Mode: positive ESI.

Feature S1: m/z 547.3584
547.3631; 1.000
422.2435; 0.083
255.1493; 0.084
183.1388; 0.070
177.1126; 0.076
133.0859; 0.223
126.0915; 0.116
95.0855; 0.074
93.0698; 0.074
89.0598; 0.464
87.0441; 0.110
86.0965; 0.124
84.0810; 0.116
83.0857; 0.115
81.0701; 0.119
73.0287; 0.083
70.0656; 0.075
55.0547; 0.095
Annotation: Candidate ion formulas, none certain: C27H51N2O9+, score 0.20. By mass alone: 126.0915 C7H12NO+, 95.0855 C7H11+, 93.0698 C7H9+, 89.0598 C4H9O2+, 87.0441 C4H7O2+, 86.0965 C5H12N+, 84.0810 C5H10N+, 83.0857 C6H11+, 81.0701 C6H9+, 73.0287 C3H5O2+, 70.0656 C4H8N+, 55.0547 C4H7+. Possible markers: 89.0598 (polyethylene glycol unit), 86.0965 (leucine or isoleucine immonium), 84.0810 (lysine or pipecolate immonium). It comes off at 4.7 min.

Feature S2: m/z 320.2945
320.2947; 1.000 [precursor]
301.2157; 0.021
228.2324; 0.259 [C14H30NO+ (loss of C7H8)]
183.1745; 0.057 [C12H23O+]
165.1641; 0.031 [C12H21+]
133.1014; 0.021 [C10H13+]
119.0858; 0.019
109.1012; 0.050 [C8H13+]
107.0857; 0.025 [C8H11+]
95.0857; 0.062 [C7H11+]
93.0700; 0.024 [C7H9+]
92.0576; 0.022
91.0543; 0.509 [C7H7+]
86.0966; 0.023 [C5H12N+]
83.0857; 0.033 [C6H11+]
81.0701; 0.033 [C6H9+]
69.0702; 0.021 [C5H9+]
58.0656; 0.170 [C3H8N+]
Annotation: C21H38NO+; most likely C21H38NO as [M]+. No structure assigned. Confidence 0.89. It comes off at 4.8 min.
Possible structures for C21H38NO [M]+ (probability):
  benzyl-(12-hydroxydodecyl)-dimethylazanium, C[N+](C)(CCCCCCCCCCCCO)Cc1ccccc1, p=0.49
  benzyl-(11-hydroxydodecyl)-dimethylazanium, CC(O)CCCCCCCCCC[N+](C)(C)Cc1ccccc1, p=0.08
  benzyl-(2-hydroxydodecyl)-dimethylazanium, CCCCCCCCCCC(O)C[N+](C)(C)Cc1ccccc1, p=0.05
  other, p=0.38

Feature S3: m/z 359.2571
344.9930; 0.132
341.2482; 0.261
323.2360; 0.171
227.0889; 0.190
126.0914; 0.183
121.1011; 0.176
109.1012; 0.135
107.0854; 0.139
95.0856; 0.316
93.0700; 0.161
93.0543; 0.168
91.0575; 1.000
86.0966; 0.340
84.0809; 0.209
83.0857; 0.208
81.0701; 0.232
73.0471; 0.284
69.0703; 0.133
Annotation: Precursor loses H2O to 341.2482, 2 H2O to 323.2360. By mass alone: 109.1012 C8H13+, 107.0854 C8H11+, 95.0856 C7H11+, 93.0700 C7H9+, 93.0543 C3H9O3+, 86.0966 C5H12N+, 84.0809 C5H10N+, 83.0857 C6H11+, 81.0701 C6H9+, 69.0703 C5H9+. Possible markers: 86.0966 (leucine or isoleucine immonium), 84.0809 (lysine or pipecolate immonium). It comes off at 4.8 min.

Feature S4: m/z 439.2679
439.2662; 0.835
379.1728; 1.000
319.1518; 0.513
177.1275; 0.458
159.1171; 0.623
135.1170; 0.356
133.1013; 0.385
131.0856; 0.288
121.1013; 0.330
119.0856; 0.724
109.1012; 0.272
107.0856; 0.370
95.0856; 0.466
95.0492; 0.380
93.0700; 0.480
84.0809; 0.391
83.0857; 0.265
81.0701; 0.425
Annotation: By mass alone: 159.1171 C12H15+, 135.1170 C10H15+, 133.1013 C10H13+, 131.0856 C10H11+, 119.0856 C9H11+, 109.1012 C8H13+, 107.0856 C8H11+, 95.0856 C7H11+, 93.0700 C7H9+, 84.0809 C5H10N+, 83.0857 C6H11+, 81.0701 C6H9+. Possible markers: 84.0809 (lysine or pipecolate immonium). It comes off at 4.8 min.

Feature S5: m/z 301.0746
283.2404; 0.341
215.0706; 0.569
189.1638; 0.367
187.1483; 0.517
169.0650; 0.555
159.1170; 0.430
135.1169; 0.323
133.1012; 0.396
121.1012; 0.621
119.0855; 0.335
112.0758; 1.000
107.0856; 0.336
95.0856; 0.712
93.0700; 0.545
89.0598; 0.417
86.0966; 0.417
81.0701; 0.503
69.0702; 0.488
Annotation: By mass alone: 159.1170 C12H15+, 135.1169 C10H15+, 133.1012 C10H13+, 119.0855 C9H11+, 107.0856 C8H11+, 95.0856 C7H11+, 93.0700 C7H9+, 89.0598 C4H9O2+, 86.0966 C5H12N+, 81.0701 C6H9+, 69.0702 C5H9+. Possible markers: 89.0598 (polyethylene glycol unit), 86.0966 (leucine or isoleucine immonium). It comes off at 4.8 min.

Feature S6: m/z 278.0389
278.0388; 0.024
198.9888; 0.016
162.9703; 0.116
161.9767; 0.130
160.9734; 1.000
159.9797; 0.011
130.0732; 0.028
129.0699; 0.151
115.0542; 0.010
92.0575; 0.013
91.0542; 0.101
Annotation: Reads as inorganic or metal-containing ion. Confidence 0.80. It comes off at 4.8 min.

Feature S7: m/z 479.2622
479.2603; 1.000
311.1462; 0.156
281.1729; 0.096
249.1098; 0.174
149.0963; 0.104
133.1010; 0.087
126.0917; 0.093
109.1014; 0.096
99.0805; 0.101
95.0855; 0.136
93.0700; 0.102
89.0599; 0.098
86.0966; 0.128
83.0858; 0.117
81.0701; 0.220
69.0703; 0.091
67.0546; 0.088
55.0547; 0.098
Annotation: By mass alone: 149.0963 C10H13O+, 133.1010 C10H13+, 126.0917 C7H12NO+, 109.1014 C8H13+, 95.0855 C7H11+, 93.0700 C7H9+, 89.0599 C4H9O2+, 86.0966 C5H12N+, 83.0858 C6H11+, 81.0701 C6H9+, 69.0703 C5H9+, 67.0546 C5H7+, 55.0547 C4H7+. Possible markers: 89.0599 (polyethylene glycol unit), 86.0966 (leucine or isoleucine immonium). It comes off at 4.8 min.

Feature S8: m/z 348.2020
295.2268; 0.388
168.1018; 0.248 [C9H14NO2+]
153.0408; 0.447
149.1327; 0.280 [C11H17+]
126.0915; 0.512
121.1013; 0.165
113.0598; 1.000 [C6H9O2+]
109.1013; 0.154 [C8H13+]
107.0856; 0.260 [C8H11+]
95.0856; 0.242 [C7H11+]
93.0699; 0.220 [C7H9+]
86.0966; 0.242
85.0649; 0.161 [C5H9O+]
84.0809; 0.183
83.0857; 0.482 [C6H11+]
81.0701; 0.266 [C6H9+]
67.0546; 0.215 [C5H7+]
55.0548; 0.317 [C4H7+]
Annotation: Best ion formula, uncertain: C16H30NO7+. A better scan would help confirm this. Confidence 0.88. It comes off at 4.8 min.

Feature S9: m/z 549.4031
549.4020; 1.000 [precursor]
277.0359; 0.095
275.0387; 0.123
175.1194; 0.166 [C6H15N4O2+]
160.9734; 0.052
158.9765; 0.095
158.0927; 0.105 [C6H12N3O2+]
129.0700; 0.046 [C10H9+]
116.0706; 0.060 [C5H10NO2+]
115.0865; 0.037 [C5H11N2O+]
109.1013; 0.043 [C8H13+]
107.0855; 0.038 [C8H11+]
95.0855; 0.072 [C7H11+]
89.0598; 0.060
86.0966; 0.054 [C5H12N+]
81.0701; 0.067 [C6H9+]
70.0655; 0.077 [C4H8N+]
67.0546; 0.044 [C5H7+]
Annotation: [M+H]+ of C30H52N4O5; probably Arg-UDCA, CC(CCC(=O)NC(CCCNC(=N)N)C(=O)O)C1CCC2C3C(O)CC4CC(O)CCC4(C)C3CCC12C or a near isomer. A better scan would help confirm this. Confidence 0.73. It comes off at 4.9 min.
Possible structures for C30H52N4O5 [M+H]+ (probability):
  Arg-UDCA, CC(CCC(=O)NC(CCCNC(=N)N)C(=O)O)C1CCC2C3C(O)CC4CC(O)CCC4(C)C3CCC12C, p=0.40
  Arg-HDCA, CC(CCC(=O)NC(CCCNC(=N)N)C(=O)O)C1CCC2C3CC(O)C4CC(O)CCC4(C)C3CCC12C (in silico), p=0.03
  other, p=0.57

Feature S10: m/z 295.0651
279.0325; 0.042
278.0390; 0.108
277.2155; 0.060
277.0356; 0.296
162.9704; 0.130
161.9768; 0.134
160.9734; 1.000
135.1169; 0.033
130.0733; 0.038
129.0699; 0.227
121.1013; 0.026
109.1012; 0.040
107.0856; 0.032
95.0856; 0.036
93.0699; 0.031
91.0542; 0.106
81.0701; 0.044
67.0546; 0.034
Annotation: By mass alone: 129.0699 C10H9+, 91.0542 C7H7+. It comes off at 4.9 min.

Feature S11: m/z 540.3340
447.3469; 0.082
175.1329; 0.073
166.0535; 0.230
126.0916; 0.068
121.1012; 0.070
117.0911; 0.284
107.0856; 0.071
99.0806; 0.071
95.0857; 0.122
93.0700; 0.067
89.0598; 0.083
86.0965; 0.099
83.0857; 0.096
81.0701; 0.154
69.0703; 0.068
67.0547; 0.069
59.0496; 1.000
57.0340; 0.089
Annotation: Candidate ion formulas, none certain: C29H50NO6S+, score 0.72; C32H46NO6+, score 0.10. The first would be C29H49NO6S as [M+H]+. If C29H50NO6S+: assigned ions: 447.3469 C28H47O4+, 175.1329 C9H19O3+, 166.0535 C5H12NO3S+, 126.0916 C7H12NO+, 117.0911 C6H13O2+, 107.0856 C8H11+, 99.0806 C6H11O+, 95.0857 C7H11+, 93.0700 C7H9+, 86.0965 C5H12N+, 83.0857 C6H11+, 81.0701 C6H9+, 69.0703 C5H9+, 67.0547 C5H7+, 59.0496 C3H7O+, 57.0340 C3H5O+. It comes off at 4.9 min.

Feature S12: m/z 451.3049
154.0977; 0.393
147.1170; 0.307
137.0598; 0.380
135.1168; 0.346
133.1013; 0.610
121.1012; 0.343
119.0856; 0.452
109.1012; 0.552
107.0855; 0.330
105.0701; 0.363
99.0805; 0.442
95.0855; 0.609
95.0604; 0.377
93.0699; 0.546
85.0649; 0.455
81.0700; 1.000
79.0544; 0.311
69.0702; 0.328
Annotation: By mass alone: 147.1170 C11H15+, 135.1168 C10H15+, 133.1013 C10H13+, 119.0856 C9H11+, 109.1012 C8H13+, 107.0855 C8H11+, 105.0701 C8H9+, 95.0855 C7H11+, 95.0604 C5H7N2+, 93.0699 C7H9+, 85.0649 C5H9O+, 81.0700 C6H9+, 79.0544 C6H7+, 69.0702 C5H9+. It comes off at 4.9 min.

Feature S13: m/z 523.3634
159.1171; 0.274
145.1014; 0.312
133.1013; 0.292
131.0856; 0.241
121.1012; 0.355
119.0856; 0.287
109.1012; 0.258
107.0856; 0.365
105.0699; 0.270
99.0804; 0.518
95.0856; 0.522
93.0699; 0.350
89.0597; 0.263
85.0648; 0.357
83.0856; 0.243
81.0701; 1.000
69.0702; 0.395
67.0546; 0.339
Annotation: By mass alone: 159.1171 C12H15+, 145.1014 C11H13+, 133.1013 C10H13+, 131.0856 C10H11+, 119.0856 C9H11+, 109.1012 C8H13+, 107.0856 C8H11+, 105.0699 C8H9+, 95.0856 C7H11+, 93.0699 C7H9+, 89.0597 C4H9O2+, 83.0856 C6H11+, 81.0701 C6H9+, 69.0702 C5H9+, 67.0546 C5H7+. Possible markers: 89.0597 (polyethylene glycol unit). It comes off at 4.9 min.

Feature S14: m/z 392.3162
356.2612; 0.537
355.2631; 0.605
332.2663; 0.343
331.2631; 0.629 [C22H35O2+ (loss of C2H7NO)]
310.2606; 0.619
273.2211; 0.405 [C19H29O+]
257.2265; 0.522 [C19H29+]
256.2142; 0.416
255.2107; 1.000
161.1327; 0.405 [C12H17+]
149.0235; 0.472 [C8H5O3+]
147.1170; 0.452 [C11H15+]
145.1013; 0.394 [C11H13+]
135.1169; 0.374 [C10H15+]
121.1012; 0.312
107.0856; 0.315 [C8H11+]
95.0856; 0.356 [C7H11+]
81.0701; 0.352 [C6H9+]
Annotation: Best ion formula, uncertain: C24H42NO3+. Confidence 0.84. It comes off at 4.9 min.

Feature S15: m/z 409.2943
373.2745; 0.257 [C24H37O3+ (loss of 2 H2O)]
355.2637; 0.669 [C24H35O2+ (loss of 3 H2O)]
331.2630; 0.741 [C22H35O2+ (loss of C2H6O3)]
313.2518; 0.362 [C22H33O+ (loss of C2H8O4)]
295.2416; 0.289 [C22H31+]
293.0304; 0.183
285.2574; 0.296 [C21H33+]
273.2212; 0.407 [C19H29O+]
257.2265; 0.631 [C19H29+]
255.2106; 1.000
161.1326; 0.252 [C12H17+]
159.1170; 0.179 [C12H15+]
147.1170; 0.278 [C11H15+]
135.1168; 0.227 [C10H15+]
121.1012; 0.265
107.0857; 0.220 [C8H11+]
95.0856; 0.220 [C7H11+]
81.0701; 0.232 [C6H9+]
Annotation: Composition C24H41O5+; not identified further. Confidence 0.92. It comes off at 4.9 min.

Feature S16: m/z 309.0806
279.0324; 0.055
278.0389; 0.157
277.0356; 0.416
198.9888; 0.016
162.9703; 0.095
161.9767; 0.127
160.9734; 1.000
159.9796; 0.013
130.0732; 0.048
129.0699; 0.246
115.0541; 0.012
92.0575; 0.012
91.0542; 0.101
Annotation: By mass alone: 129.0699 C10H9+, 91.0542 C7H7+. It comes off at 4.9 min.

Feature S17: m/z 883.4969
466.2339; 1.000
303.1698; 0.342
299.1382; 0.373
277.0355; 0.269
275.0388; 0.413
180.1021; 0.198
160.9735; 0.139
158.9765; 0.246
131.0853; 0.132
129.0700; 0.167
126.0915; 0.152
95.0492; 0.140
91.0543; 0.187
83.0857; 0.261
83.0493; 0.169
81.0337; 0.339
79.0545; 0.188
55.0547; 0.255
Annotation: By mass alone: 131.0853 C10H11+, 129.0700 C10H9+, 126.0915 C7H12NO+, 91.0543 C7H7+, 83.0857 C6H11+, 83.0493 C5H7O+, 81.0337 C5H5O+, 79.0545 C6H7+, 55.0547 C4H7+. Possible markers: 91.0543 (benzyl or tropylium). It comes off at 4.9 min.

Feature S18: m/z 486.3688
486.3711; 1.000 [precursor]
468.3602; 0.384 [C29H46N3O2+ (loss of H2O)]
450.3484; 0.391 [C29H44N3O+ (loss of 2 H2O)]
147.1169; 0.242 [C11H15+]
145.1016; 0.321 [C11H13+]
135.1170; 0.300 [C10H15+]
133.1013; 0.365 [C10H13+]
121.1014; 0.296
119.0858; 0.332 [C9H11+]
112.0870; 0.696 [C5H10N3+]
109.1013; 0.306 [C8H13+]
107.0857; 0.327 [C8H11+]
95.0855; 0.490 [C7H11+]
95.0603; 0.374 [C5H7N2+]
93.0699; 0.332 [C7H9+]
89.0599; 0.261
84.0810; 0.297 [C5H10N+]
81.0701; 0.604 [C6H9+]
Annotation: C29H48N3O3+; most likely C29H47N3O3 as [M+H]+. No structure assigned. Confidence 0.74. It comes off at 4.9 min.

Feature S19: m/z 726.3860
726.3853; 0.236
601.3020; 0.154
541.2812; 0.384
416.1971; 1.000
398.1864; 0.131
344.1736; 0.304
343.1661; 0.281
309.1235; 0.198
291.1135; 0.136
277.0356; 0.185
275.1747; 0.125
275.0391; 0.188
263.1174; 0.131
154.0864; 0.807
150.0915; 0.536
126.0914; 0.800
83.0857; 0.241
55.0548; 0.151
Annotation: By mass alone: 154.0864 C8H12NO2+, 150.0915 C9H12NO+, 83.0857 C6H11+, 55.0548 C4H7+. It comes off at 5.0 min.

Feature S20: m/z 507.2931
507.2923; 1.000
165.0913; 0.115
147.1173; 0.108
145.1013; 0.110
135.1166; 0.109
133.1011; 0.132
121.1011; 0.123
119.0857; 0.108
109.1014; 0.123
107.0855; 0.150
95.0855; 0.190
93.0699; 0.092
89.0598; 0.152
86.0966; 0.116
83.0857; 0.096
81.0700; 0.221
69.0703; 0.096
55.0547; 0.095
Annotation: Candidate ion formulas, none certain: C23H43N2O10+, score 0.14. By mass alone: 147.1173 C11H15+, 145.1013 C11H13+, 135.1166 C10H15+, 133.1011 C10H13+, 119.0857 C9H11+, 109.1014 C8H13+, 107.0855 C8H11+, 95.0855 C7H11+, 93.0699 C7H9+, 89.0598 C4H9O2+, 86.0966 C5H12N+, 83.0857 C6H11+, 81.0700 C6H9+, 69.0703 C5H9+, 55.0547 C4H7+. Possible markers: 89.0598 (polyethylene glycol unit), 86.0966 (leucine or isoleucine immonium). It comes off at 5.0 min.

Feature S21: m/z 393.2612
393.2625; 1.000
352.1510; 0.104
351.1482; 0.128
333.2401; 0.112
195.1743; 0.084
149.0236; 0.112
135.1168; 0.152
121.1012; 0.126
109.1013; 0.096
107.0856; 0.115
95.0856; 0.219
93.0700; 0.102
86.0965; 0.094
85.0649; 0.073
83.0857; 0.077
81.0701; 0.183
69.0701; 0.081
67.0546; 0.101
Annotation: Precursor loses C2H4O2 to 333.2401. By mass alone: 135.1168 C10H15+, 109.1013 C8H13+, 107.0856 C8H11+, 95.0856 C7H11+, 93.0700 C7H9+, 86.0965 C5H12N+, 83.0857 C6H11+, 81.0701 C6H9+, 69.0701 C5H9+, 67.0546 C5H7+. Possible markers: 86.0965 (leucine or isoleucine immonium). It comes off at 5.0 min.

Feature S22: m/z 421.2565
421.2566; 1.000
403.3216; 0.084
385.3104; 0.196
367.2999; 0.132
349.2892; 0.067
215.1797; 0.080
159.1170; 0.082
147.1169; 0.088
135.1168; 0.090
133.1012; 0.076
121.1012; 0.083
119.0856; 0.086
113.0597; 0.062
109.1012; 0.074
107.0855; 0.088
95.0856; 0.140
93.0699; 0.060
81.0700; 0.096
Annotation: By mass alone: 159.1170 C12H15+, 147.1169 C11H15+, 135.1168 C10H15+, 133.1012 C10H13+, 119.0856 C9H11+, 109.1012 C8H13+, 107.0855 C8H11+, 95.0856 C7H11+, 93.0699 C7H9+, 81.0700 C6H9+. It comes off at 5.0 min.

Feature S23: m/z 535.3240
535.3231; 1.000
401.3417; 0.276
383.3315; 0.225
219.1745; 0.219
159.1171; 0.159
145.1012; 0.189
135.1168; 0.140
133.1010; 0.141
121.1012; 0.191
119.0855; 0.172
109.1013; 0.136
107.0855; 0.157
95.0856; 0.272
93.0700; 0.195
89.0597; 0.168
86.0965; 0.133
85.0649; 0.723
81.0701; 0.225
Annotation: By mass alone: 159.1171 C12H15+, 145.1012 C11H13+, 135.1168 C10H15+, 133.1010 C10H13+, 119.0855 C9H11+, 109.1013 C8H13+, 107.0855 C8H11+, 95.0856 C7H11+, 93.0700 C7H9+, 89.0597 C4H9O2+, 86.0965 C5H12N+, 85.0649 C5H9O+, 81.0701 C6H9+. Possible markers: 89.0597 (polyethylene glycol unit), 86.0965 (leucine or isoleucine immonium). It comes off at 5.0 min.

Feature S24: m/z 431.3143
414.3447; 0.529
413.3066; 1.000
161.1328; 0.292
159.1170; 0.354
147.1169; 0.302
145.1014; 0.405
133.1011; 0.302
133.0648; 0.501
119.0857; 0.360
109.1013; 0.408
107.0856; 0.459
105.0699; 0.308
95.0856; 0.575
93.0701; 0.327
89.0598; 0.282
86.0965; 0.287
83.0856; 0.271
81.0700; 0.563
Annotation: By mass alone: 161.1328 C12H17+, 159.1170 C12H15+, 147.1169 C11H15+, 145.1014 C11H13+, 133.1011 C10H13+, 119.0857 C9H11+, 109.1013 C8H13+, 107.0856 C8H11+, 105.0699 C8H9+, 95.0856 C7H11+, 93.0701 C7H9+, 89.0598 C4H9O2+, 86.0965 C5H12N+, 83.0856 C6H11+, 81.0700 C6H9+. Possible markers: 89.0598 (polyethylene glycol unit), 86.0965 (leucine or isoleucine immonium). It comes off at 5.0 min.

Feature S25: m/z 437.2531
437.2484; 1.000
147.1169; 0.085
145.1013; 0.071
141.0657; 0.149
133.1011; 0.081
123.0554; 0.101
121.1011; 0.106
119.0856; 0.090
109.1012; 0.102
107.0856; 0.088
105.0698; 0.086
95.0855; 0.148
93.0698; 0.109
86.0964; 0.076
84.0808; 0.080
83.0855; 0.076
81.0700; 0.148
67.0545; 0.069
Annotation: By mass alone: 147.1169 C11H15+, 145.1013 C11H13+, 141.0657 C6H9N2O2+, 133.1011 C10H13+, 123.0554 C6H7N2O+, 119.0856 C9H11+, 109.1012 C8H13+, 107.0856 C8H11+, 105.0698 C8H9+, 95.0855 C7H11+, 93.0698 C7H9+, 86.0964 C5H12N+, 84.0808 C5H10N+, 83.0855 C6H11+, 81.0700 C6H9+, 67.0545 C5H7+. Possible markers: 86.0964 (leucine or isoleucine immonium), 84.0808 (lysine or pipecolate immonium). It comes off at 5.1 min.

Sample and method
Sample origin: Homo sapiens
Instrument: Q Exactive
Study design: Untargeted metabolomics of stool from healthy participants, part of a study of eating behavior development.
Method: C18 RP-UHPLC, Q Exactive, positive mode
Clinical group: healthy
Extract: ethanol-water (9:1)
Material: stool
Study: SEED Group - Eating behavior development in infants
